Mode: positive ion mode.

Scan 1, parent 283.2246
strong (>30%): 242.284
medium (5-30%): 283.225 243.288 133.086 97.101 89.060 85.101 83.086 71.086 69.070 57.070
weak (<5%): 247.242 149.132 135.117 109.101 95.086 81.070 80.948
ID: By mass alone: 133.086 C6H13O3+, 89.060 C4H9O2+, 85.101 C6H13+, 83.086 C6H11+, 71.086 C5H11+, 69.070 C5H9+, 57.070 C4H9+. Formula: undetermined. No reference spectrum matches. Retention 268 s.

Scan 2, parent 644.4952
strong (>30%): 133.086 [C6H13O3+] 89.060 [C4H9O2+]
medium (5-30%): 177.113 [C8H17O4+]
weak (<5%): 619.073 617.090 306.027 90.977 90.063 87.044 70.038 51.008
ID: C32H70NO11+; most likely C32H66O11 as [M+NH4]+. No structure assigned. Retention 273 s.
Chance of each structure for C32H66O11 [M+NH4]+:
CCCCCCCCCCCCOCCOCCOCCOCCOCCOCCOCCOCCOCCOCCO: 0.37
CC(C)CC(C)CC(CC(C)C)OCCOCCOCCOCCOCCOCCOCCOCCOCCOCCO: 0.06
CCCCCCCCCCC(C)OCCOCCOCCOCCOCCOCCOCCOCCOCCOCCO (in silico): 0.04
none of these: 0.53

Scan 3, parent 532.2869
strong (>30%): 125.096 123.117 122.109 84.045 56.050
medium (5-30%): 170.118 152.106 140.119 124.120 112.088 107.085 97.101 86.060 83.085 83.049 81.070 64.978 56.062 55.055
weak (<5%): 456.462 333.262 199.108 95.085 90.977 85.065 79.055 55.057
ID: By mass alone: 125.096 C8H13O+, 123.117 C9H15+, 107.085 C8H11+, 97.101 C7H13+, 86.060 C4H8NO+, 84.045 C4H6NO+, 83.085 C6H11+, 83.049 C5H7O+, 81.070 C6H9+, 56.050 C3H6N+, 55.055 C4H7+. Commonly read as 84.045 (glutamate or glutamine fragment), though other structures fit. Candidate ion formulas, none certain: C24H42N3O10+, score 0.10. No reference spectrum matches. Retention 273 s.

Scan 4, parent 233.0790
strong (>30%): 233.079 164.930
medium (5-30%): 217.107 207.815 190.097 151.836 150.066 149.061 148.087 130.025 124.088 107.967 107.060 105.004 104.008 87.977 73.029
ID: The ion is C11H14NaO4+. This ion alone may not settle the call. Retention 269 s.

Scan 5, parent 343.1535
strong (>30%): 163.076 [C10H11O2+ (loss of C10H12O3)] 105.034 [C7H5O+]
medium (5-30%): 164.079 106.037 89.060 80.948
weak (<5%): 90.977
ID: Tentatively Di(propylene glycol) dibenzoate, CC(COCC(C)OC(=O)c1ccccc1)OC(=O)c1ccccc1 (C20H22O5, [M+H]+). Retention 269 s.
Chance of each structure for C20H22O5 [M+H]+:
Di(propylene glycol) dibenzoate, CC(COCC(C)OC(=O)c1ccccc1)OC(=O)c1ccccc1: 0.60
2-(2-benzoyloxypropoxy)propyl benzoate, CC(COC(=O)c1ccccc1)OCC(C)OC(=O)c1ccccc1: 0.11
3-(3-benzoyloxypropoxy)propyl benzoate, O=C(OCCCOCCCOC(=O)c1ccccc1)c1ccccc1: 0.10
2-(1-benzoyloxypropan-2-yloxy)propyl benzoate, CC(COC(=O)c1ccccc1)OC(C)COC(=O)c1ccccc1: 0.09
none of these: 0.10

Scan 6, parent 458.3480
strong (>30%): 315.180 [C16H27O6+ (loss of C9H21N)] 165.091 [C10H13O2+] 133.086 121.065 [C8H9O+] 89.060 71.086 [C5H11+]
medium (5-30%): 447.347 442.325 441.321 [C25H45O6+ (loss of NH3)] 316.183 291.230 247.206 [C17H27O+] 209.117 [C12H17O3+] 177.112 147.080 [C10H11O+] 93.070 [C7H9+] 85.101 [C6H13+] 57.070 [C4H9+]
weak (<5%): 333.171 248.210 227.126 166.095 128.953 122.068 107.967 72.089 64.978 59.061
ID: [M+NH4]+ of C25H44O6; a weak lead is CCCCCCCCCc1ccc(OCCOCCOCCOCCOCCO)cc1 or something close to it. Retention 271 s.
Chance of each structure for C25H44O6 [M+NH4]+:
CCCCCCC(C)(C)c1ccc(OCCOCCOCCOCCOCCO)cc1: 0.28
CCCCCCCCCc1ccc(OCCOCCOCCOCCOCCO)cc1: 0.14
none of these: 0.58

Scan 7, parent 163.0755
strong (>30%): 105.034 [C7H5O+ (loss of C3H6O)]
medium (5-30%): 163.076 [C10H11O2+ (precursor)] 106.037
weak (<5%): 123.091 123.012 122.071 100.024
ID: The ion is C10H11O2+. A better scan would help confirm this. Retention 271 s.
Chance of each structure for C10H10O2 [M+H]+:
Benzoylacetone, CC(=O)CC(=O)c1ccccc1: 0.37
Allyl benzoate, C=CCOC(=O)c1ccccc1: 0.09
none of these: 0.54

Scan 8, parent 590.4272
strong (>30%): 291.231 [C19H31O2+] 133.086 89.060 71.086 [C5H11+]
medium (5-30%): 447.260 [C22H39O9+ (loss of C9H21N)] 335.258 247.205 [C17H27O+] 209.118 [C12H17O3+] 177.112 165.091 [C10H13O2+] 147.081 [C10H11O+] 134.089 131.071 [C6H11O3+] 121.065 [C8H9O+] 87.044 [C4H7O2+] 85.101 [C6H13+] 57.070 [C4H9+]
weak (<5%): 573.400 447.347 292.236 255.159 248.208 163.111 135.080
ID: [M+NH4]+ of C31H56O9; a weak lead is CCCCCCCCCc1ccc(OCCOCCOCCOCCOCCOCCOCCOCCO)cc1 or something close to it. Likely class: Phenol ethers. Retention 269 s.
Chance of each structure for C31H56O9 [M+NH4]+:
CCCCCCCCCc1ccc(OCCOCCOCCOCCOCCOCCOCCOCCO)cc1: 0.23
CCCCCCC(C)(C)c1ccc(OCCOCCOCCOCCOCCOCCOCCOCCO)cc1: 0.20
none of these: 0.57

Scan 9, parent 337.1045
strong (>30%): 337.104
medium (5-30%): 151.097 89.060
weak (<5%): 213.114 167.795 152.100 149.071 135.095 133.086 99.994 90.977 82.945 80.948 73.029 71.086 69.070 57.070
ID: The ion is C18H18NaO5+. This ion alone may not settle the call. Retention 276 s.

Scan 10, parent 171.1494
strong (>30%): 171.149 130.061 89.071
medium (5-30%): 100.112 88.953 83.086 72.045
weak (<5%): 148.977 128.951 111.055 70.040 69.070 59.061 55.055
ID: C9H19N2O+; most likely C9H18N2O as [M+H]+. No structure assigned. Retention 272 s.

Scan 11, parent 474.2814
strong (>30%): 170.118 [C9H16NO2+] 125.096 [C8H13O+] 123.117 [C9H15+] 122.109 86.060 [C4H8NO+] 84.045 [C4H6NO+] 83.049 [C5H7O+] 59.050 [C3H7O+] 56.050 [C3H6N+]
medium (5-30%): 447.347 200.952 152.107 [C9H14NO+] 140.120 139.112 [C9H15O+] 135.002 126.099 124.120 117.091 [C6H13O2+] 112.088 109.102 [C8H13+] 107.086 [C8H11+] 87.044 [C4H7O2+] 83.086 [C6H11+] 81.070 [C6H9+] 64.978 57.034 [C3H5O+] 56.063 55.055 [C4H7+]
ID: C22H40N3O8+; most likely C22H36N2O8 as [M+NH4]+. No structure assigned. This ion alone may not settle the call. Retention 277 s.

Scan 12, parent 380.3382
strong (>30%): 195.123 [C8H19O5+ (loss of C12H27N)] 133.086 89.060
medium (5-30%): 196.127 158.965 107.967 107.071 [C4H11O3+] 90.977 71.086 [C5H11+] 57.070 [C4H9+]
weak (<5%): 348.866 338.106 298.734 177.113 151.097 [C6H15O4+] 145.042 129.048 123.004 85.101 [C6H13+] 82.945 80.948
ID: [M+NH4]+ of C20H42O5; a weak lead is 3,6,9,12-Tetraoxatetracosan-1-ol, CCCCCCCCCCCCOCCOCCOCCOCCO or something close to it. Retention 278 s.
Chance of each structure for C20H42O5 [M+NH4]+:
3,6,9,12-Tetraoxatetracosan-1-ol, CCCCCCCCCCCCOCCOCCOCCOCCO: 0.57
2-[2-[2-(2-dodecan-2-yloxyethoxy)ethoxy]ethoxy]ethanol, CCCCCCCCCCC(C)OCCOCCOCCOCCO: 0.09
2-[2-[2-(2-dodecan-3-yloxyethoxy)ethoxy]ethoxy]ethanol, CCCCCCCCCC(CC)OCCOCCOCCOCCO: 0.06
none of these: 0.28

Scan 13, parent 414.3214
strong (>30%): 271.154 [C14H23O5+ (loss of C9H21N)] 165.091 [C10H13O2+] 133.086 121.065 [C8H9O+] 119.086 [C9H11+] 90.977 89.060 71.086 [C5H11+]
medium (5-30%): 397.292 272.157 252.792 247.206 220.935 177.112 93.070 [C7H9+] 85.101 [C6H13+] 82.945 80.948 64.978 57.070 [C4H9+]
weak (<5%): 314.233 [C17H32NO4+ (loss of C6H12O)] 291.232 213.915 196.863 123.117 [C9H15+] 91.054 [C7H7+] 76.937
ID: [M+NH4]+ of C23H40O5; a weak lead is nonoxynol 4, CCCCCCCCCc1ccc(OCCOCCOCCOCCO)cc1 or something close to it. Retention 274 s.
Chance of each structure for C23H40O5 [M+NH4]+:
CCCCCCC(C)(C)c1ccc(OCCOCCOCCOCCO)cc1: 0.30
nonoxynol 4, CCCCCCCCCc1ccc(OCCOCCOCCOCCO)cc1: 0.19
none of these: 0.51

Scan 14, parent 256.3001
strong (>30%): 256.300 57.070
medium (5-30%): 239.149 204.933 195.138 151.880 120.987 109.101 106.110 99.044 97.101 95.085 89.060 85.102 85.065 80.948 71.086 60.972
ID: The ion is C17H38N+. Retention 272 s.

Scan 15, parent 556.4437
strong (>30%): 133.086 [C6H13O3+] 89.060 [C4H9O2+]
medium (5-30%): 371.228 [C16H35O9+ (loss of C12H27N)] 216.923 177.112 [C8H17O4+] 90.977 87.044 [C4H7O2+]
weak (<5%): 372.232 327.203 283.175 134.090 131.070 80.948 71.086 64.978
ID: [M+NH4]+ of C28H58O9; a weak lead is Octaethylene glycol monododecyl ether, CCCCCCCCCCCCOCCOCCOCCOCCOCCOCCOCCOCCO or something close to it. Likely class: Organooxygen compounds. Retention 273 s.
Chance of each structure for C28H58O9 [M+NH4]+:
Octaethylene glycol monododecyl ether, CCCCCCCCCCCCOCCOCCOCCOCCOCCOCCOCCOCCO: 0.59
none of these: 0.41

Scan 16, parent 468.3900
strong (>30%): 283.175 [C12H27O7+ (loss of C12H27N)] 133.086 89.060
medium (5-30%): 284.177 177.112 128.954
weak (<5%): 447.350 195.123 90.063 87.045 85.101 73.065 71.086 64.978 57.070
ID: C24H54NO7+; most likely C24H50O7 as [M+NH4]+. No structure assigned. Retention 276 s.
Chance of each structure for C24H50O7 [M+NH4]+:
Hexaethylene glycol monododecyl ether, CCCCCCCCCCCCOCCOCCOCCOCCOCCOCCO: 0.21
CCCCCCCCCCC(C)OCCOCCOCCOCCOCCOCCO (in silico): 0.05
none of these: 0.74

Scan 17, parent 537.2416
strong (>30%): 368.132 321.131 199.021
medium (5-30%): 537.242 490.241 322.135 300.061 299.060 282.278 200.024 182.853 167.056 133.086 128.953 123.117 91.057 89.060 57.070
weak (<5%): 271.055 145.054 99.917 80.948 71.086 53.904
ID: By mass alone: 133.086 C6H13O3+, 123.117 C9H15+, 89.060 C4H9O2+, 57.070 C4H9+. Commonly read as 89.060 (polyethylene glycol unit), though other structures fit. Formula: undetermined. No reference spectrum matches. Retention 273 s.

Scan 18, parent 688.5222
strong (>30%): 133.086 [C6H13O3+] 89.060 [C4H9O2+]
medium (5-30%): 177.113 [C8H17O4+] 175.096 [C8H15O4+] 87.044 [C4H7O2+]
weak (<5%): 675.395 644.036 643.555 552.056 283.249 184.886 131.071 [C6H11O3+] 92.019 73.051
ID: C34H74NO12+; most likely C34H70O12 as [M+NH4]+. No structure assigned. Likely class: Organooxygen compounds. Retention 271 s.
Chance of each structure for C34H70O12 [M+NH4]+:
CCCCCCCCCCCCOCCOCCOCCOCCOCCOCCOCCOCCOCCOCCOCCO: 0.36
CCCCCCCCCCC(C)OCCOCCOCCOCCOCCOCCOCCOCCOCCOCCOCCO (in silico): 0.04
none of these: 0.60

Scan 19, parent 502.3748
strong (>30%): 359.205 [C18H31O7+ (loss of C9H21N)] 165.091 [C10H13O2+] 133.086 121.065 [C8H9O+] 89.060 71.086 [C5H11+]
medium (5-30%): 360.210 292.235 291.232 247.205 [C17H27O+] 209.117 [C12H17O3+] 177.112 147.081 [C10H11O+] 90.977 85.101 [C6H13+] 57.070 [C4H9+]
weak (<5%): 485.351 447.346 206.099 162.998 142.061 93.070 87.044
ID: [M+NH4]+ of C27H48O7; a weak lead is CCCCCCCCCc1ccc(OCCOCCOCCOCCOCCOCCO)cc1 or something close to it. Retention 269 s.
Chance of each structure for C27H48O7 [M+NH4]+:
CCCCCCC(C)(C)c1ccc(OCCOCCOCCOCCOCCOCCO)cc1: 0.21
CCCCCCCCCc1ccc(OCCOCCOCCOCCOCCOCCO)cc1: 0.14
none of these: 0.65

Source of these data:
Mass spectrometer: Q Exactive
Study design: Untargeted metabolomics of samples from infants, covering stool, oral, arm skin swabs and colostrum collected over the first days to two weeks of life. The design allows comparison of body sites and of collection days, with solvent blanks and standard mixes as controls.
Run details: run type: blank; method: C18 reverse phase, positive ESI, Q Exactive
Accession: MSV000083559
